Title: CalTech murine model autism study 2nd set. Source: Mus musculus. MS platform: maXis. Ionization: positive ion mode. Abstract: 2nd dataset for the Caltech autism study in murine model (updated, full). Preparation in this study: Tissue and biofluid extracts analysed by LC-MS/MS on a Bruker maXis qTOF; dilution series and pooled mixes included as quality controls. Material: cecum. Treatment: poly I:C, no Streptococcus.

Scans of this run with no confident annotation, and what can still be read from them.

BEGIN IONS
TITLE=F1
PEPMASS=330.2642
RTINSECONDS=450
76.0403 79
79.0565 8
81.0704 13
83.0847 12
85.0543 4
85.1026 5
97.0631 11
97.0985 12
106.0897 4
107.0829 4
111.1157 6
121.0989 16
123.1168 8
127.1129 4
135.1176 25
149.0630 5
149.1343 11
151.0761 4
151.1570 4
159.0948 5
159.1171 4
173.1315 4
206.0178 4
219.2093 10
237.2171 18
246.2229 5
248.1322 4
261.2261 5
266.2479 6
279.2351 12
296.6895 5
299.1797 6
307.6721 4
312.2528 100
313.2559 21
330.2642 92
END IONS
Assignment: Tentatively 3-hydroxyhexadecanoyl glycine, CCCCCCCCCCCCCC(O)CC(=O)NCC(=O)O or a related isomer (C18H35NO4, [M+H]+). A better scan would help confirm this. Estimated probability 0.54.
Ranked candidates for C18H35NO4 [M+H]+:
  3-hydroxyhexadecanoyl glycine, CCCCCCCCCCCCCC(O)CC(=O)NCC(=O)O, p=18%
  other, p=82%
Peak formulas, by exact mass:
  76.0403: C2H6NO2+
  81.0704: C6H9+
  83.0847: C6H11+
  123.1168: C9H15+
  135.1176: C10H15+
  151.0761: C9H11O2+
  266.2479: C17H32NO+ (CH2O2 + H2O lost)
  312.2528: C18H34NO3+ (H2O lost)
  330.2642: precursor

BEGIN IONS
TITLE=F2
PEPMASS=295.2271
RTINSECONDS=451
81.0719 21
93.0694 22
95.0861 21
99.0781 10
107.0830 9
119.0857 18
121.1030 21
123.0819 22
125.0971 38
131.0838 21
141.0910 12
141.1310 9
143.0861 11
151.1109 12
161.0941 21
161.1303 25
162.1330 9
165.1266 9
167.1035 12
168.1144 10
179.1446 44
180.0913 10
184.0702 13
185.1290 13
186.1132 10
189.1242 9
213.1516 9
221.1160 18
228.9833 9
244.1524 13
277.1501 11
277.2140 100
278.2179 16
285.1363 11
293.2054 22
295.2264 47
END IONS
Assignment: Composition C18H31O3+; not identified further.

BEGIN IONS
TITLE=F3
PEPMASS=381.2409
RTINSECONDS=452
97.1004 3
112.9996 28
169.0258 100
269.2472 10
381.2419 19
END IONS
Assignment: Tentative composition C18H38O6P+. A better scan would help confirm this. Estimated probability 0.53.
Peak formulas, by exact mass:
  112.9996: CH6O4P+
  169.0258: C4H10O5P+
  269.2472: C17H33O2+
  381.2419: precursor

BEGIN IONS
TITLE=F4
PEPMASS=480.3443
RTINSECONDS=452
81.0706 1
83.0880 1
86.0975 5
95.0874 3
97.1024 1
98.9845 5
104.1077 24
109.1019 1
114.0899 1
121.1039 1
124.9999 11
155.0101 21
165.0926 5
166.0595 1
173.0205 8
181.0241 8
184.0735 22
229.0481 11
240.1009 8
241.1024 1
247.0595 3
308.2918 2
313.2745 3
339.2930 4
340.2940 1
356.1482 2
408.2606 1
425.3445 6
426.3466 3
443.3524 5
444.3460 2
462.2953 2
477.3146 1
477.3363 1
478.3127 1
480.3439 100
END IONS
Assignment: Probably LPC O-16:1, C24H50NO6P, as [M+H]+. Estimated probability 0.82.
Peak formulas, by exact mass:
  81.0706: C6H9+
  98.9845: H4O4P+
  104.1077: C5H14NO+
  109.1019: C8H13+
  124.9999: C2H6O4P+
  155.0101: C3H8O5P+
  173.0205: C3H10O6P+
  184.0735: C5H15NO4P+
  313.2745: C19H37O3+
  480.3439: precursor

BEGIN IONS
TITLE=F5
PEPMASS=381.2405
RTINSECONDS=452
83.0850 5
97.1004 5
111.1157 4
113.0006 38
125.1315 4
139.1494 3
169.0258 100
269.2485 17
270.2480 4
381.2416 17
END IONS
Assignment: Tentative composition C18H38O6P+. A better scan would help confirm this. Estimated probability 0.68.
Peak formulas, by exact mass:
  83.0850: C6H11+
  97.1004: C7H13+
  113.0006: CH6O4P+
  169.0258: C4H10O5P+
  381.2416: precursor

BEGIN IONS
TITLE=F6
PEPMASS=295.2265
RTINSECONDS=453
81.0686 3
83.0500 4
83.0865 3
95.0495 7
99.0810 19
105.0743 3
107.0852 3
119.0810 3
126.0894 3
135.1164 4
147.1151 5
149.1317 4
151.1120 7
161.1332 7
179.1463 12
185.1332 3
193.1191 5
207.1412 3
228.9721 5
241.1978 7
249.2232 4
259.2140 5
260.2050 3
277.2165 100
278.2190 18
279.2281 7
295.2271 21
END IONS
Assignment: Composition C18H31O3+; not identified further. Estimated probability 1.00.
Peak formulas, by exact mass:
  95.0495: C6H7O+
  99.0810: C6H11O+
  135.1164: C10H15+
  149.1317: C11H17+
  151.1120: C10H15O+
  161.1332: C12H17+
  277.2165: C18H29O2+ (H2O lost)
  295.2271: precursor

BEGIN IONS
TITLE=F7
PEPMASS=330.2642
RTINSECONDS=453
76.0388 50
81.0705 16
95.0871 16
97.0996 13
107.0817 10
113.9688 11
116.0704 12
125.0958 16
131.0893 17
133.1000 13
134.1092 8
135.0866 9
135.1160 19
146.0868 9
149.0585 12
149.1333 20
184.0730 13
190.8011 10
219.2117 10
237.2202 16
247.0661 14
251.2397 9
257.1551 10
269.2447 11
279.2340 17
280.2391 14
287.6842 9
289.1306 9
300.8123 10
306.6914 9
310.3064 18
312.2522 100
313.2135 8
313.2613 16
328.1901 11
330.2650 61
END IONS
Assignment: Tentatively 3-hydroxyhexadecanoyl glycine, CCCCCCCCCCCCCC(O)CC(=O)NCC(=O)O or a related isomer (C18H35NO4, [M+H]+). Estimated probability 0.52.
Ranked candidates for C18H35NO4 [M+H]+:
  3-hydroxyhexadecanoyl glycine, CCCCCCCCCCCCCC(O)CC(=O)NCC(=O)O, p=20%
  other, p=80%
Peak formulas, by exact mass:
  76.0388: C2H6NO2+
  81.0705: C6H9+
  116.0704: C5H10NO2+
  125.0958: C8H13O+
  135.1160: C10H15+
  149.1333: C11H17+
  219.2117: C16H27+
  312.2522: C18H34NO3+ (H2O lost)
  330.2650: precursor

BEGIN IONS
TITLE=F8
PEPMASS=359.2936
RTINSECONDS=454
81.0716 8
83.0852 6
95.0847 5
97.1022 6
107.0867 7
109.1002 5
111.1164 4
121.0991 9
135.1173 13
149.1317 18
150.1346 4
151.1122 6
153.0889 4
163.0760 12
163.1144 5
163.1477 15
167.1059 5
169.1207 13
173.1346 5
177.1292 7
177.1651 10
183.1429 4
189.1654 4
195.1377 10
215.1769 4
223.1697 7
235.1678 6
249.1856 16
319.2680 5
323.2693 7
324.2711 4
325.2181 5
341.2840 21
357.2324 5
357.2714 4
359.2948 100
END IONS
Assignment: Composition C24H39O2+; not identified further.

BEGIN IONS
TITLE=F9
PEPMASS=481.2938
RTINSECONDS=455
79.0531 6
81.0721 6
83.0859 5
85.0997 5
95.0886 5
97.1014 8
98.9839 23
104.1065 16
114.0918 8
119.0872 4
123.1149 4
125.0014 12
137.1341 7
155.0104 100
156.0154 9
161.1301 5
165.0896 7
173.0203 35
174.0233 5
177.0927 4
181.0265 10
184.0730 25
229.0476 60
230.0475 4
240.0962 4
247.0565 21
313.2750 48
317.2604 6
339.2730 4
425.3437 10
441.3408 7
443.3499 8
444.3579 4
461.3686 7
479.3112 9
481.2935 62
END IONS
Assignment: Small ions: 114.0918 C6H12NO+, 104.1065 C5H14NO+, 97.1014 C7H13+, 83.0859 C6H11+.

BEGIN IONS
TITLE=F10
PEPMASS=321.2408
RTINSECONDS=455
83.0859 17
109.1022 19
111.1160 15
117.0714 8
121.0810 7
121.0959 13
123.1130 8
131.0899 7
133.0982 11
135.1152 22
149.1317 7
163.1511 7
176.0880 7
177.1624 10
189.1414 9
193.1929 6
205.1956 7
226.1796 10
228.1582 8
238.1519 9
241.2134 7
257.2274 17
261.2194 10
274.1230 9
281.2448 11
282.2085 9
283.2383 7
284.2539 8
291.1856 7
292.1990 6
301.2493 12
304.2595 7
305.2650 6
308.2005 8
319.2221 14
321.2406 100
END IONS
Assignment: Mass differences fit C2H4O2 to 261.2194. Small ions: 83.0859 C6H11+.

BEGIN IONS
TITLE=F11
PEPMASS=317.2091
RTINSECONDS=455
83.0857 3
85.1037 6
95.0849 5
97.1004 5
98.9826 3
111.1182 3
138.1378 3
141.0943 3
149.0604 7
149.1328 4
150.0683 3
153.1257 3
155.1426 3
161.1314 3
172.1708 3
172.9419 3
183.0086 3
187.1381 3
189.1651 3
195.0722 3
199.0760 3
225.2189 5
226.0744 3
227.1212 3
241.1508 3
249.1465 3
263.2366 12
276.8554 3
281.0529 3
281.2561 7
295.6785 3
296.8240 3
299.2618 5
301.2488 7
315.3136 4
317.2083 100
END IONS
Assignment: Mass differences fit C5H8 to 249.1465. Small ions: 149.1328 C11H17+, 95.0849 C7H11+, 83.0857 C6H11+.

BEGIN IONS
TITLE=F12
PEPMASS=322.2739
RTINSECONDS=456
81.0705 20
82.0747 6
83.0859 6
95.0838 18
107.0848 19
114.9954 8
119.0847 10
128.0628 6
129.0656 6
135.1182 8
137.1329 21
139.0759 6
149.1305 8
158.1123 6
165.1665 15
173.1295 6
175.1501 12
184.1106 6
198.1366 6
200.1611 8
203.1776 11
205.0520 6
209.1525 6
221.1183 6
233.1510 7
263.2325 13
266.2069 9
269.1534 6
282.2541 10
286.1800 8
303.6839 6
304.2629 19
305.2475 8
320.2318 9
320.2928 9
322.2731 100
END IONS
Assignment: Composition C20H36NO2+; not identified further.

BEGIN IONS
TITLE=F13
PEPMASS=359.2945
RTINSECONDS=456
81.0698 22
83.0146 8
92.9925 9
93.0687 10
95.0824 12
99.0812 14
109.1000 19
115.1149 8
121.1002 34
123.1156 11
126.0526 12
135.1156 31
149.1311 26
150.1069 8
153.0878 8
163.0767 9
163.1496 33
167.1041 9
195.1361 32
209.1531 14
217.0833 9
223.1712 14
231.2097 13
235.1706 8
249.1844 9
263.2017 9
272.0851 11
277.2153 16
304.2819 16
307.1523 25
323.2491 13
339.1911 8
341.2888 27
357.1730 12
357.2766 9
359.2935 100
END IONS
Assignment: Composition C24H39O2+; not identified further.

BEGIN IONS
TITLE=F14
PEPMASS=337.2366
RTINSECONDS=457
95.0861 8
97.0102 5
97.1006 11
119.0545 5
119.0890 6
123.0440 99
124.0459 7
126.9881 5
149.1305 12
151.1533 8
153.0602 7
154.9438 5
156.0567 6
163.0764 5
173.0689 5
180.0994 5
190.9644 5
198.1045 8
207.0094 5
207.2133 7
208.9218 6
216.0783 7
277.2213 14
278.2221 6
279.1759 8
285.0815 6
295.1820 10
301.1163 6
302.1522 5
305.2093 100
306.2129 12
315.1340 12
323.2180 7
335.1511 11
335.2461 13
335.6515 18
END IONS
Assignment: Small ions: 123.0440 C7H7O2+, 95.0861 C7H11+.

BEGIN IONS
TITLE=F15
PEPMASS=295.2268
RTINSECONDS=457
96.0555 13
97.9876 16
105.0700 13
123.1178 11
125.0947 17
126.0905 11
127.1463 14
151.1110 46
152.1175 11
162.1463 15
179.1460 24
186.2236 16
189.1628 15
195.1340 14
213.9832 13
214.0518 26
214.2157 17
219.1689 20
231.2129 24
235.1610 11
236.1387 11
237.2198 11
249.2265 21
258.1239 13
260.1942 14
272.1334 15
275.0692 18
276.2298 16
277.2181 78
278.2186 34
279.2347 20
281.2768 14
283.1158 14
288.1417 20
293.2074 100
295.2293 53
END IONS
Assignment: Small ions: 105.0700 C8H9+.

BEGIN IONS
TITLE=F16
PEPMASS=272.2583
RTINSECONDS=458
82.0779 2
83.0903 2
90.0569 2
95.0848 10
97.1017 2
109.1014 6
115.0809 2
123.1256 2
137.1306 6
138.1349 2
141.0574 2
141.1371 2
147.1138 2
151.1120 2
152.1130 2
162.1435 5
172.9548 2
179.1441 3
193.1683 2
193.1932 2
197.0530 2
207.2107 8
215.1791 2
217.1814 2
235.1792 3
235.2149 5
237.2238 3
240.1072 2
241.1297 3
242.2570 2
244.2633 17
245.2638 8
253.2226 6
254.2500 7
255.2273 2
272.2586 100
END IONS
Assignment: Composition C16H34NO2+; not identified further.
